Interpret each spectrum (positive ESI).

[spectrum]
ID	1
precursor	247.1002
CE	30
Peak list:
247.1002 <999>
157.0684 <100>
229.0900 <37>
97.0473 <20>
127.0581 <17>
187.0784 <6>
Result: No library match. Tentative formulas, best first: C11H19O4S+ (score 0.88, explains 84%). If right, neutral C11H18O4S, [M+H]+. Assuming C11H19O4S+: fragment formulas: 229.0900 C11H17O3S+, 187.0784 C9H15O2S+, 157.0684 C8H13OS+, 127.0581 C7H11S+. Neutral losses: H2O to 229.0900. tR 7.7 min.

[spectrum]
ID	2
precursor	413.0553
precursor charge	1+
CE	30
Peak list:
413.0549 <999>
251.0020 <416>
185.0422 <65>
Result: Tentatively OCC1OC(SSC2OC(CO)C(O)C(O)C2O)C(O)C(O)C1O (C12H22O10S2, [M+Na]+). tR 8.0 min.
Peak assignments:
- 251.0020 C6H12NaO5S2+
- 413.0549 C12H22NaO10S2+ (precursor)
Structure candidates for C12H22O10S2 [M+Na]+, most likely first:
- OCC1OC(SSC2OC(CO)C(O)C(O)C2O)C(O)C(O)C1O: 0.51
- OCC(O)C1OC(SSC2OC(C(O)CO)C(O)C2O)C(O)C1O: 0.09
- not listed: 0.40

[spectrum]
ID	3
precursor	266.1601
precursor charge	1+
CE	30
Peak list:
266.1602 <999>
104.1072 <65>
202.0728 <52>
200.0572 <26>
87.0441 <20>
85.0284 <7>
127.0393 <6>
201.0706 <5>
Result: C11H24NO6+; most likely C11H24NO6 as [M]+. No structure assigned. Likely class: Organooxygen compounds. tR 8.0 min.
Peak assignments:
- 85.0284 C4H5O2+
- 87.0441 C4H7O2+
- 104.1072 C5H14NO+
- 127.0393 C6H7O3+
- 266.1602 C11H24NO6+ (precursor)
Structure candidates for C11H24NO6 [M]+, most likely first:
- C[N+](C)(C)CCOC1OC(CO)C(O)C(O)C1O: 0.43
- C[N+](C)(C)CCOCC1OC(O)C(O)C(O)C1O: 0.30
- not listed: 0.27

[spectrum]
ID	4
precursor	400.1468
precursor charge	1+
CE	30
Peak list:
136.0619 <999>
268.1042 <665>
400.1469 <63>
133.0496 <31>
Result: [M+H]+ of C15H21N5O8; a weak lead is Nc1ncnc2c1ncn2C1OC(COC2OC(CO)C(O)C2O)C(O)C1O or something close to it. Likely class: Purine nucleosides. tR 7.8 min.
Peak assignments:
- 136.0619 C5H6N5+
- 268.1042 C10H14N5O4+
- 400.1469 C15H22N5O8+ (precursor)
Structure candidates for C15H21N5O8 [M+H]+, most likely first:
- Nc1ncnc2c1ncn2C1OC(COC2OC(CO)C(O)C2O)C(O)C1O: 0.34
- Nc1ncnc2c1ncn2C1OC(CO)C(OC2OC(CO)C(O)C2O)C1O: 0.18
- Nc1ncnc2c1ncn2C1OC(CO)C(O)C1OC1OC(CO)C(O)C1O: 0.11
- Nc1ncnc2c1ncn2C1OC(COC2OCC(O)C(O)C2O)C(O)C1O: 0.04
- OCC1OC(Nc2ncnc3c2ncn3C2OC(CO)C(O)C2O)C(O)C1O: 0.04
- not listed: 0.29

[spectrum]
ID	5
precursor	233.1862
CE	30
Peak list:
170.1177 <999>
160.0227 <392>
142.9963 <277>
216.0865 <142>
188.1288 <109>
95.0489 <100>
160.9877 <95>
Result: C11H25N2O3+; most likely C11H21NO3 as [M+NH4]+. No structure assigned. The spectrum may be mixed. tR 7.8 min.
Peak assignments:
- 95.0489 C6H7O+
- 170.1177 C9H16NO2+ loss of C2H9NO
- 188.1288 C9H18NO3+ loss of C2H7N
Structure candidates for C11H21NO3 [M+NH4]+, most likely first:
- CN(C)C(=O)CCCCCCCC(=O)O (in silico): 0.08
- ethyl 9-amino-9-oxononanoate, CCOC(=O)CCCCCCCC(N)=O: 0.06
- not listed: 0.86

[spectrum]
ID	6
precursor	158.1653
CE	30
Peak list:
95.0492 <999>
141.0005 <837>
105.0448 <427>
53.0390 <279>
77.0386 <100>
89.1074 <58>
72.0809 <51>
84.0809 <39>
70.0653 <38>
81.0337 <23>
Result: Ion formula C8H20N3+; adduct and structure open. Possibly formed in the source. Some main peaks are unassigned, so the spectrum may be mixed. The spectrum may be mixed. tR 8.0 min.

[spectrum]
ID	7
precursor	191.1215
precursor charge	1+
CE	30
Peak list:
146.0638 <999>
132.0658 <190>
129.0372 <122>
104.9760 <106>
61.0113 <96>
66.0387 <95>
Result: Ion formula probably C8H19N2OS+. tR 7.7 min.
Peak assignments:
- 61.0113 C2H5S+
- 146.0638 C6H12NOS+ loss of C2H7N
Structure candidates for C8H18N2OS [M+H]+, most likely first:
- prothiocarb, CCSC(=O)NCCCN(C)C: 0.14
- not listed: 0.86

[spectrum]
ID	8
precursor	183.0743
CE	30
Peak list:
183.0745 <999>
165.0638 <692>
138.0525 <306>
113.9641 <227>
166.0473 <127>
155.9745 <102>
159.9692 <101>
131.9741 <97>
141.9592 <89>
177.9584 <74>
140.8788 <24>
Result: Tentatively 4-Acetamido-2-aminobutanoic acid, CC(=O)NCCC(N)C(=O)O (C6H12N2O3, [M+Na]+). This ion alone may not settle the call. tR 8.1 min.
Peak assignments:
- 138.0525 C5H9NNaO2+ loss of CH3NO
- 165.0638 C6H10N2NaO2+ loss of H2O
- 166.0473 C6H9NNaO3+ loss of NH3
- 183.0745 C6H12N2NaO3+ (precursor)

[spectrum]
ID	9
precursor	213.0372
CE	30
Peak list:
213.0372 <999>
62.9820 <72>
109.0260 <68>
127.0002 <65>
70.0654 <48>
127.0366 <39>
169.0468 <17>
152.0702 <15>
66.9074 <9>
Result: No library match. No formula scored well. Neutral losses: CO2 to 169.0468, C3H2O3 to 127.0366. tR 7.6 min.

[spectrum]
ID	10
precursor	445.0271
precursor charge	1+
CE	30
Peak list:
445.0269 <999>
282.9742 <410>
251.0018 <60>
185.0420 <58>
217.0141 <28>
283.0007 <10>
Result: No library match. No formula scored well. Neutral losses: C6H10O5 to 282.9742. tR 7.8 min.

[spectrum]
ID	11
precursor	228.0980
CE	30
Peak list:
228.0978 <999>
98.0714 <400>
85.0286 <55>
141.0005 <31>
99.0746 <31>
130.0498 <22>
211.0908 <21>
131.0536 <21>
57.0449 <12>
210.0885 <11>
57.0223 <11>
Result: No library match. Tentative formulas, best first: C9H14N3O4+ (score 0.96, explains 52%). If right, neutral C9H13N3O4, [M+H]+. Assuming C9H14N3O4+: peaks explained: 130.0498 C5H8NO3+, 98.0714 C4H8N3+, 85.0286 C4H5O2+. tR 7.9 min.

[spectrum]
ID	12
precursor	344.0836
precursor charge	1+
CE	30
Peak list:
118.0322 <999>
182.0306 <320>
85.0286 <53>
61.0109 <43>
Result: Tentatively desulfoglucoiberin, C[S+]([O-])CCCC(=NO)SC1OC(CO)C(O)C(O)C1O (C11H21NO7S2, [M+H]+). tR 7.7 min.
Peak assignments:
- 61.0109 C2H5S+
- 85.0286 C4H5O2+
- 118.0322 C4H8NOS+
- 182.0306 C5H12NO2S2+
Structure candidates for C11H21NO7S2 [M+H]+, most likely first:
- desulfoglucoiberin, C[S+]([O-])CCCC(=NO)SC1OC(CO)C(O)C(O)C1O: 0.68
- not listed: 0.32

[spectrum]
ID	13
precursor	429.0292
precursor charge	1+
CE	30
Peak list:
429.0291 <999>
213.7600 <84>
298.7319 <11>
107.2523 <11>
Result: Ion formula C12H22KO10S2+; adduct and structure open. This ion alone may not settle the call. tR 8.0 min.

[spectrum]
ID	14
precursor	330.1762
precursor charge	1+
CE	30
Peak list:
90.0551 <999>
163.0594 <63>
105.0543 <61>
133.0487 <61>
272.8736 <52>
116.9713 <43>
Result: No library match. Tentative formulas, best first: C12H28NO9+ (score 0.64, explains 57%). Assuming C12H28NO9+: main product ions: 163.0594 C6H11O5+, 133.0487 C5H9O4+, 105.0543 C4H9O3+. tR 8.1 min.

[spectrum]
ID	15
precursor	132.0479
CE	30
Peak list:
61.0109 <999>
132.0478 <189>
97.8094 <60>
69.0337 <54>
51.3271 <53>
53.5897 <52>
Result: Ion formula C5H10NOS+; adduct and structure open. This scan alone may not settle the call. tR 7.8 min.
Peak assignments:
- 61.0109 C2H5S+ loss of C3H5NO
- 69.0337 C4H5O+ loss of CH5NS
- 132.0478 C5H10NOS+ (precursor)

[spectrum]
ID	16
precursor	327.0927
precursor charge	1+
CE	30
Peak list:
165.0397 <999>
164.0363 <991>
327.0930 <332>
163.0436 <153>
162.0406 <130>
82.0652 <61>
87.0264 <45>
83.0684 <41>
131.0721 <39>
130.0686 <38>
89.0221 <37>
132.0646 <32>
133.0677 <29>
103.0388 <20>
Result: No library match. No formula scored well. Neutral losses: C6H10O5 to 165.0397. Low-mass fragments fit 82.0652 C5H8N+. tR 7.7 min.

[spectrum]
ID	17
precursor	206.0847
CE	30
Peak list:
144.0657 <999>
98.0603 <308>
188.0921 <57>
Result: Likely [(3S)-3-acetamido-3-carboxypropyl]-dimethylsulfanium, CC(=O)NC(CC[S+](C)C)C(=O)O (C8H16NO3S, [M]+). tR 8.0 min.
Peak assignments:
- 98.0603 C5H8NO+
- 144.0657 C6H10NO3+ loss of C2H6S
Structure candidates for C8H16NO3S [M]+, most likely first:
- [(3S)-3-acetamido-3-carboxypropyl]-dimethylsulfanium, CC(=O)NC(CC[S+](C)C)C(=O)O: 0.79
- not listed: 0.21

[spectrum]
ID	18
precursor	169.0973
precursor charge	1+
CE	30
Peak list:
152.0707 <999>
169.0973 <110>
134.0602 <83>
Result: C8H13N2O2+; most likely C8H12N2O2 as [M+H]+. No structure assigned. tR 7.9 min.
Peak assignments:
- 134.0602 C8H8NO+ loss of H2O + NH3
- 152.0707 C8H10NO2+ loss of NH3
- 169.0973 C8H13N2O2+ (precursor)

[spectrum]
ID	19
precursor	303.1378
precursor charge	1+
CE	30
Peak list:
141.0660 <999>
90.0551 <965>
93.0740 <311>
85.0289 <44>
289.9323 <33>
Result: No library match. No formula scored well. Low-mass fragments fit 141.0660 C6H9N2O2+, 90.0551 C3H8NO2+. tR 8.0 min.

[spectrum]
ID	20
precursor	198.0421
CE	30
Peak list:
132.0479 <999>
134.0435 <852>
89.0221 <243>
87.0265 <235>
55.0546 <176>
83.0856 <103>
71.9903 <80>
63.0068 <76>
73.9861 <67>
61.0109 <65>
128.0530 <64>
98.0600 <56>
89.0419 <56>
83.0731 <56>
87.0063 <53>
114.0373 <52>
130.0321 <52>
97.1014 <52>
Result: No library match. No formula scored well. Low-mass fragments fit 55.0546 C4H7+. The spectrum may be mixed. tR 7.6 min.

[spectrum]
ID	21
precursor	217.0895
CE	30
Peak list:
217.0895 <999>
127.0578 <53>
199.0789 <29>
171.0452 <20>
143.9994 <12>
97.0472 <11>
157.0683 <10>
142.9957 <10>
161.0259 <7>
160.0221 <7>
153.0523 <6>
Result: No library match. No formula scored well. Neutral losses: H2O to 199.0789, C4H8 to 161.0259, C2H4O2 to 157.0683. tR 7.7 min.

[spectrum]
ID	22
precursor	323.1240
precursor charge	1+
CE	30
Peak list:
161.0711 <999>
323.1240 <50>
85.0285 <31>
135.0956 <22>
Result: Ion formula probably C15H19N2O6+. tR 8.0 min.
Peak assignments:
- 161.0711 C9H9N2O+
- 323.1240 C15H19N2O6+ (precursor)

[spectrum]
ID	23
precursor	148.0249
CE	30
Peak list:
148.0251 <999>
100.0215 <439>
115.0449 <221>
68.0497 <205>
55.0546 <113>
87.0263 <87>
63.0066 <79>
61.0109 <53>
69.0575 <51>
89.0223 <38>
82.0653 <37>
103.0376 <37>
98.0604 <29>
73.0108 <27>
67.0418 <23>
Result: Ion formula probably C5H10NS2+. This spectrum alone may not be enough to confirm it. The spectrum may be mixed. tR 7.8 min.
Peak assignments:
- 55.0546 C4H7+ loss of CH3NS2
- 61.0109 C2H5S+ loss of C3H5NS
- 68.0497 C4H6N+ loss of CH4S2
- 73.0108 C3H5S+ loss of C2H5NS
- 82.0653 C5H8N+ loss of H2S2
- 87.0263 C4H7S+ loss of CH3NS
- 100.0215 C4H6NS+ loss of CH4S
- 148.0251 C5H10NS2+ (precursor)

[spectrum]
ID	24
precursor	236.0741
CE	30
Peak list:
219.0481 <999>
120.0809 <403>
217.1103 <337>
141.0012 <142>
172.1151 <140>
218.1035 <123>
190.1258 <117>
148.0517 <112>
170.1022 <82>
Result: C12H14NO2S+; most likely C12H13NO2S as [M+H]+. No structure assigned. tR 7.9 min.
Peak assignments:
- 120.0809 C8H10N+
- 141.0012 C6H5O2S+ loss of C6H9N
- 148.0517 C9H8O2+•
- 219.0481 C12H11O2S+ loss of NH3

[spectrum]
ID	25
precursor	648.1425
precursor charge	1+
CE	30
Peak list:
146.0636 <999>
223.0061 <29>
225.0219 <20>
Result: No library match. Tentative formulas, best first: C20H35NNaO19S+ (score 0.87, explains 100%). If right, neutral C20H35NO19S, [M+Na]+. tR 8.0 min.

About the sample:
Sample origin: Arabidopsis thaliana
Instrument: Thermo Q Exactive HF hybrid Orbitrap
Sample: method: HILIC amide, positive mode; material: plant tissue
Study: Arabidopsis Nit1 knockout metabolomics
Repository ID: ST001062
